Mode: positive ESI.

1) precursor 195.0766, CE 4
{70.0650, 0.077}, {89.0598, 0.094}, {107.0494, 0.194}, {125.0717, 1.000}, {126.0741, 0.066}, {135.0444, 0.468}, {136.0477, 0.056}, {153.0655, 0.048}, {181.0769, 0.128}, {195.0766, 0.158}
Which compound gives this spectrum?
Likely formula C9H10N2O3 ([M+H]+, ion C9H11N2O3+). (p = 0.78).
Annotated peaks: 70.0650 C4H8N+; 107.0494 C7H7O+ (C2H4N2O2 lost); 125.0717 C6H9N2O+ (C3H2O2 lost); 135.0444 C8H7O2+ (CH4N2O lost); 153.0655 C7H9N2O2+ (C2H2O lost); 195.0766 C9H11N2O3+ precursor

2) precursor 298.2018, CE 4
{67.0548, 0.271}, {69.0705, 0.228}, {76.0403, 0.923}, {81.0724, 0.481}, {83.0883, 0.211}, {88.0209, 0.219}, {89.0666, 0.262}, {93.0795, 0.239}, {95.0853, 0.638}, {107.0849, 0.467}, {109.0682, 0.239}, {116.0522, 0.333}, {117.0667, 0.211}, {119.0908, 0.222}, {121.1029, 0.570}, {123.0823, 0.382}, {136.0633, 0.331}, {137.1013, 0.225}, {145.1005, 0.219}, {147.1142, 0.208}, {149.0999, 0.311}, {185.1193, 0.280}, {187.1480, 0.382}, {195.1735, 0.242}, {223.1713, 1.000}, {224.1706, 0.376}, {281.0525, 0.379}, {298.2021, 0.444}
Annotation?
Tentative composition C16H28NO4+. Much of the strong signal is not assigned to this ion.

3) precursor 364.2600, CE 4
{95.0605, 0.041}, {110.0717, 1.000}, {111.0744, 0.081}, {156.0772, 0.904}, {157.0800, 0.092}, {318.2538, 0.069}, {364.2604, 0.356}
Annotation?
A weak lead: FA 14:1 amide of histidine, C20H33N3O3, [M+H]+. (p = 0.61).
Annotated peaks: 95.0605 C5H7N2+; 110.0717 C5H8N3+; 156.0772 C6H10N3O2+; 318.2538 C19H32N3O+ (CH2O2 lost); 364.2604 C20H34N3O3+ precursor

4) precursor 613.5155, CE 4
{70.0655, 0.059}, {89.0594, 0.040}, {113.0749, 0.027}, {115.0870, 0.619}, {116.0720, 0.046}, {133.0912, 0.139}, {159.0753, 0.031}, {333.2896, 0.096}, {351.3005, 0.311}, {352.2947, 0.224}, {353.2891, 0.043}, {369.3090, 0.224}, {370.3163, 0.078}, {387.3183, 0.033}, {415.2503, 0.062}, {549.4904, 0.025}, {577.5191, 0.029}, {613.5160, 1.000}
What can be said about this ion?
By mass alone: 115.0870 C5H11N2O+, 89.0594 C4H9O2+, 70.0655 C4H8N+.

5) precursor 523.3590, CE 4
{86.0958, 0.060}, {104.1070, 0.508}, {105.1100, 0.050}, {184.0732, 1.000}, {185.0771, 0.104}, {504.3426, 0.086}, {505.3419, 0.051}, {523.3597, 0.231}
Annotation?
Composition C26H53NO7P+; not identified further. Class: Glycerophospholipids. What was isolated is the M+1 isotope of that ion. (p = 0.91).

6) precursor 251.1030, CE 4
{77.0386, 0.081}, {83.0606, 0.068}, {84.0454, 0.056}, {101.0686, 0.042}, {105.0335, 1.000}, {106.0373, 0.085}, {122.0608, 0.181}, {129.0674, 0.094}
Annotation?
[M+H]+ of C12H14N2O4, probably 5-amino-2-benzamido-5-oxopentanoic acid, NC(=O)CCC(NC(=O)c1ccccc1)C(=O)O. (p = 0.72).
Possible structures for C12H14N2O4 [M+H]+ (probability): 5-amino-2-benzamido-5-oxopentanoic acid, NC(=O)CCC(NC(=O)c1ccccc1)C(=O)O (0.72); something else (0.28)
Annotated peaks: 77.0386 C6H5+ phenyl; 83.0606 C4H7N2+; 84.0454 C4H6NO+; 105.0335 C7H5O+ benzoyl; 122.0608 C7H8NO+ from *NC(=O)c1ccccc1

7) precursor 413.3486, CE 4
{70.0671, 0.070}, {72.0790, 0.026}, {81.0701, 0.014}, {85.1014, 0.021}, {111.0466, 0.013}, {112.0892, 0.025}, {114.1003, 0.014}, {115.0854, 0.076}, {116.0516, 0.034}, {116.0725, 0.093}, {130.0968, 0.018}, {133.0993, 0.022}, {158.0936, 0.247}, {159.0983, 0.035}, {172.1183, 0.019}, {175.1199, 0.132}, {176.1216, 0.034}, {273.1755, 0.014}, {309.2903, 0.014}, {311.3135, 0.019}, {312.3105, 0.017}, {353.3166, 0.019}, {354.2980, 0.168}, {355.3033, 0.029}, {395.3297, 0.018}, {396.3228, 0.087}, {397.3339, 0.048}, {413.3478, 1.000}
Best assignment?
Losses from the precursor: NH3 to 396.3228. By mass alone: 85.1014 C6H13+, 81.0701 C6H9+.

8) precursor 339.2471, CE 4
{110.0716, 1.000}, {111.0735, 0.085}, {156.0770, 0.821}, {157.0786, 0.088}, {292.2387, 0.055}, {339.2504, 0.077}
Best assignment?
Likely formula C18H31N3O3 ([M+H]+, ion C18H32N3O3+). Class: Carboxylic acids and derivatives. What was isolated is the M+1 isotope of that ion. (p = 0.81).
